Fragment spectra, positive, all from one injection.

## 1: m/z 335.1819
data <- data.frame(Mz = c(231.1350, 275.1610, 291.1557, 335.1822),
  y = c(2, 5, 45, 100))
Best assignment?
C17H28NaO5+; most likely C17H28O5 as [M+Na]+. No structure assigned. Estimated probability 0.80. Eluted at 484 s.
Peak assignments: 231.1350: C13H20NaO2+ | 275.1610: C15H24NaO3+ loss of C2H4O2 | 291.1557: C15H24NaO4+ loss of C2H4O | 335.1822: C17H28NaO5+ (precursor)

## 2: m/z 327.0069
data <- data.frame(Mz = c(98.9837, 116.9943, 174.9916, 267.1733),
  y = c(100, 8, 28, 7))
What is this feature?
Ion formula probably C9H19Cl3O4P+. Estimated probability 0.88. Eluted at 489 s.
Ranked candidates for C9H18Cl3O4P [M+H]+: Tris(1-chloro-2-propyl)phosphate, CC(CCl)OP(=O)(OC(C)CCl)OC(C)CCl: 30% | Tris(2-chloropropyl) phosphate, CC(Cl)COP(=O)(OCC(C)Cl)OCC(C)Cl: 4% | other: 66%

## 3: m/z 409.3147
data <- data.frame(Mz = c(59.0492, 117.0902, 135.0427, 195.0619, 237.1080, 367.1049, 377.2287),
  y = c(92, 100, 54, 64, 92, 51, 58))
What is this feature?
Ion formula probably C21H45O7+. Eluted at 509 s.

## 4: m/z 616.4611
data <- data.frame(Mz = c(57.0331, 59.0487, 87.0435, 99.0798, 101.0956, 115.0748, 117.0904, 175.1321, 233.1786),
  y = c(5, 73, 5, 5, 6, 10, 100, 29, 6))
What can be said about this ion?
Likely PPG (10), CC(O)COC(C)COC(C)COC(C)COC(C)COC(C)COC(C)COC(C)COC(C)COC(C)CO (C30H62O11, [M+NH4]+). Likely class: Organooxygen compounds. Estimated probability 0.81. Eluted at 497 s.
Ranked candidates for C30H62O11 [M+NH4]+: PPG (10), CC(O)COC(C)COC(C)COC(C)COC(C)COC(C)COC(C)COC(C)COC(C)COC(C)CO: 81% | CC(O)COC(C)COC(C)COC(C)COC(C)COCC(C)OCC(C)OCC(C)OCC(C)OCC(C)O: 6% | other: 13%
Peak assignments: 57.0331: C3H5O+ | 59.0487: C3H7O+ | 87.0435: C4H7O2+ | 99.0798: C6H11O+ | 101.0956: C6H13O+ | 115.0748: C6H11O2+ | 117.0904: C6H13O2+ | 175.1321: C9H19O3+

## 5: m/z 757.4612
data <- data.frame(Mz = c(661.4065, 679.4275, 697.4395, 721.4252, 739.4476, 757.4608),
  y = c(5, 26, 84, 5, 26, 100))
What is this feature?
C42H65N2O10+; most likely C42H64N2O10 as [M+H]+. No structure assigned. Estimated probability 0.71. Eluted at 486 s.
Ranked candidates for C42H64N2O10 [M+H]+: CNCCNCC1(O)C2OC(=O)C=C2C2C(CC3(O)C2(C)CCC2C3(O)CC3CC(C(C)C4CCCC4)CCC4C(O)CCC2(C=O)C34OC(C)=O)C1O (in silico): 5% | CNCCNCC1(O)C2OC(=O)C=C2C2C(CC3(OC(C)=O)C2(C)CCC2C3(O)CC3CC(C(C)C4CCCC4)CCC4C(O)CCC2(C=O)C34O)C1O (in silico): 3% | CNCCNCC1(O)C2OC(=O)C=C2C2C(CC3(O)C2(C)CCC2C3(O)CC3CC(C(C)C4CCCC4)CCC4C(OC(C)=O)CCC2(C=O)C34O)C1O (in silico): 3% | other: 89%
Peak assignments: 661.4065: C41H57O7+ loss of CH8N2O3 | 679.4275: C40H59N2O7+ loss of C2H6O3 | 697.4395: C40H61N2O8+ loss of C2H4O2 | 739.4476: C42H63N2O9+ loss of H2O | 757.4608: C42H65N2O10+ (precursor)

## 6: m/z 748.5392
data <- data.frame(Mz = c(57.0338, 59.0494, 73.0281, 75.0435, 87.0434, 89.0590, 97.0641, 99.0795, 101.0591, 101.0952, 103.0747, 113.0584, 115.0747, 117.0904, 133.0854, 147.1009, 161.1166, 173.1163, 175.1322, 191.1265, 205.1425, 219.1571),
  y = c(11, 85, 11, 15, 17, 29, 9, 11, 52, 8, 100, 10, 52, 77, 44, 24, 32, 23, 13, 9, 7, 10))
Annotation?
C36H78NO14+; most likely C36H74O14 as [M+NH4]+. No structure assigned. Estimated probability 0.76. Eluted at 491 s.
Peak assignments: 57.0338: C3H5O+ | 59.0494: C3H7O+ | 73.0281: C3H5O2+ | 75.0435: C3H7O2+ | 87.0434: C4H7O2+ | 89.0590: C4H9O2+ | 97.0641: C6H9O+ | 99.0795: C6H11O+ | 101.0591: C5H9O2+ | 101.0952: C6H13O+ | 103.0747: C5H11O2+ | 113.0584: C6H9O2+ | 115.0747: C6H11O2+ | 117.0904: C6H13O2+ | 133.0854: C6H13O3+ | 147.1009: C7H15O3+ | 161.1166: C8H17O3+ | 173.1163: C9H17O3+ | 175.1322: C9H19O3+ | 191.1265: C9H19O4+ | 205.1425: C10H21O4+

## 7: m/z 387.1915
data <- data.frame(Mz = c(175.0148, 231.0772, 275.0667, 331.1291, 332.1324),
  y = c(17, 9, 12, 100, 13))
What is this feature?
Ion formula probably C21H27N2O5+. This scan alone may not settle the call. Eluted at 506 s.

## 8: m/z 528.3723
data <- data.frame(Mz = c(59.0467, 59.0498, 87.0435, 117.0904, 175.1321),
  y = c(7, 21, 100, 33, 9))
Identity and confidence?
C25H54NO10+; most likely C25H50O10 as [M+NH4]+. No structure assigned. Estimated probability 0.90. Eluted at 501 s.
Peak assignments: 59.0498: C3H7O+ | 87.0435: C4H7O2+ | 117.0904: C6H13O2+ | 175.1321: C9H19O3+

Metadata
Source given for the study: environmental samples
Mass spectrometer: LTQ Orbitrap Elite
Material: sea spray aerosol on filter
Data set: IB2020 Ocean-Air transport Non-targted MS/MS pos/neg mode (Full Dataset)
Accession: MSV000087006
